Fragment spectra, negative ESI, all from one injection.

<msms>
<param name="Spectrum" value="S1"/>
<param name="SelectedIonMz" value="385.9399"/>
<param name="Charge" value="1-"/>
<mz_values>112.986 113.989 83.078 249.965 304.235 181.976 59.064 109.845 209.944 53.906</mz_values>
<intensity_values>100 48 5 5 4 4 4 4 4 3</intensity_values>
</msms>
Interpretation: Likely inorganic or metal-containing ion. Estimated probability 0.80. RT 127 s. CE 37.

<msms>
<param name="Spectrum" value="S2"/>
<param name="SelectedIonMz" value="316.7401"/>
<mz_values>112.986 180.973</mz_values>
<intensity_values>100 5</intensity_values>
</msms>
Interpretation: Likely inorganic or metal-containing ion. Estimated probability 0.65. The spectrum may be mixed. RT 130 s. CE 37.

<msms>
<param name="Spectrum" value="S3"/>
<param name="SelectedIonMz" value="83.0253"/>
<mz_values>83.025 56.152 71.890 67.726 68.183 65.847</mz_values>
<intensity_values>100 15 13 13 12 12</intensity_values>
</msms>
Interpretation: The ion is C3H3N2O-. May be an in-source fragment. RT 140 s. CE 37.

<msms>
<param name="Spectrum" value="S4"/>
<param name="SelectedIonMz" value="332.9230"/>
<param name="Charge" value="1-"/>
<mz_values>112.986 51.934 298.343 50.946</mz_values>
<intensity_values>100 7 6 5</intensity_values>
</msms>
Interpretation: Likely inorganic or metal-containing ion. Estimated probability 0.65. RT 145 s. CE 37.

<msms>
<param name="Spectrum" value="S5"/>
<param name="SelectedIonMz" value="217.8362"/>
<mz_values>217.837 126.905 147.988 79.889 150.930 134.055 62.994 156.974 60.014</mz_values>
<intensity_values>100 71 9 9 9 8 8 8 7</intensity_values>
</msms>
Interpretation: Likely inorganic or metal-containing ion. Estimated probability 0.65. RT 146 s. CE 37.

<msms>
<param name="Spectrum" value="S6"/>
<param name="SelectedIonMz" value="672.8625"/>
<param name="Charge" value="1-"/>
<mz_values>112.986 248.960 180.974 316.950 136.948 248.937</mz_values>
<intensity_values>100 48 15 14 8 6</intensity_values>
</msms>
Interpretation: Likely inorganic or metal-containing ion. Estimated probability 0.80. RT 151 s. CE 37.

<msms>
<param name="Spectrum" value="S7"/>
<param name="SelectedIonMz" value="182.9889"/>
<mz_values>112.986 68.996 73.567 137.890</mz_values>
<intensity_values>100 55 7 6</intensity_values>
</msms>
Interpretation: The ion is C3HF6O2-. A better scan would help confirm this. Estimated probability 0.97. RT 156 s. CE 37.
Assigned peaks: 112.986 = C2F3O2-; 68.996 = CF3-

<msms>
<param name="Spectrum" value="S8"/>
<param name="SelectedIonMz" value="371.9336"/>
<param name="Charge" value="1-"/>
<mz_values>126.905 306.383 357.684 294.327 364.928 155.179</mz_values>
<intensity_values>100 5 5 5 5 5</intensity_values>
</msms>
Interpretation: Likely inorganic or metal-containing ion. Estimated probability 0.65. RT 158 s. CE 37.

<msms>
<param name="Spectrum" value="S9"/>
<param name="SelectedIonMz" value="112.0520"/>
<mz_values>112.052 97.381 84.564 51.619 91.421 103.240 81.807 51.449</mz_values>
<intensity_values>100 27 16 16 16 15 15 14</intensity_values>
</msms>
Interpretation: Ion formula probably C4H6N3O-. A better scan would help confirm this. Much of the strong signal is not assigned to this ion. The spectrum may be mixed. RT 164 s. CE 37.

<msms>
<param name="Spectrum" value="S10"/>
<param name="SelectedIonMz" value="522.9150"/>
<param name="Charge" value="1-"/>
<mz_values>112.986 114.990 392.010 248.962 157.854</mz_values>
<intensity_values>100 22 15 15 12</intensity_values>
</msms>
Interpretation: Likely inorganic or metal-containing ion. Estimated probability 0.80. RT 180 s. CE 37.

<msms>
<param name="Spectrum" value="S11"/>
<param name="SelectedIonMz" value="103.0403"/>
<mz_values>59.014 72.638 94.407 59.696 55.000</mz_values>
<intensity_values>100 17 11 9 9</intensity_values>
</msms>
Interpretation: The ion is C4H7O3-. A better scan would help confirm this. Estimated probability 0.98. RT 182 s. CE 37.
Assigned peaks: 59.014 = C2H3O2-

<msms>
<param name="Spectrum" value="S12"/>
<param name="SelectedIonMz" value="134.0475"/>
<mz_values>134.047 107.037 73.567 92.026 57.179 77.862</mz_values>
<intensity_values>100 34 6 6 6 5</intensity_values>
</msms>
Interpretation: The ion is C5H4N5-. Estimated probability 1.00. RT 187 s. CE 37.
Assigned peaks: 134.047 = precursor; 107.037 = C4H3N4-; 92.026 = C4H2N3-

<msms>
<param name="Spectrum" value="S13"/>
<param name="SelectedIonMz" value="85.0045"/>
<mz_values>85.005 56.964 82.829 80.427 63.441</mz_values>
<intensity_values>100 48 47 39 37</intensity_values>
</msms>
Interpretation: The ion is C2HN2O2-. This ion alone may not settle the call. Much of the strong signal is not assigned to this ion. RT 187 s. CE 37.

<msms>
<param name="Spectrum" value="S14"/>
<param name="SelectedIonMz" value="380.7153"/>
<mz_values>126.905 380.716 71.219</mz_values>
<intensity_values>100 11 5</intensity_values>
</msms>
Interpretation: Likely inorganic or metal-containing ion. A better scan would help confirm this. Estimated probability 0.78. RT 191 s. CE 37.

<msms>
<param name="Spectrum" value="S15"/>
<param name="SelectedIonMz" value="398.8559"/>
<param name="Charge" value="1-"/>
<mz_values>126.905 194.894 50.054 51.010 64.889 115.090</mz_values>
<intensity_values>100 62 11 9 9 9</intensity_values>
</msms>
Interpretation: Likely inorganic or metal-containing ion. Estimated probability 0.65. RT 235 s. CE 37.

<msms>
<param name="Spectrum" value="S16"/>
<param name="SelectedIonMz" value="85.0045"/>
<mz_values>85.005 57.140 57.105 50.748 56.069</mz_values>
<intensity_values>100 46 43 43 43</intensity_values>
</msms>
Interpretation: The ion is C2HN2O2-. A better scan would help confirm this. Much of the strong signal is not assigned to this ion. RT 238 s. CE 37.

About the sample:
Sample origin: Mus musculus
MS platform: Thermo Q Exactive Plus Orbitrap
Preparation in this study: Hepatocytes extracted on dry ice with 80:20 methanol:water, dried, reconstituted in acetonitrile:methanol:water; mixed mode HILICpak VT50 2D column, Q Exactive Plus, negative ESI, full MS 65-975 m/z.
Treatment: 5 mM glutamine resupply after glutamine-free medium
Time: 60 min after glutamine
Material: primary hepatocytes
Genotype: GLS2 knockout
Sample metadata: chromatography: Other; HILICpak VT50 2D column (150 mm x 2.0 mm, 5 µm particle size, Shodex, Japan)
Study: GLS2KO vs WT mouse hepatocytes
Accession: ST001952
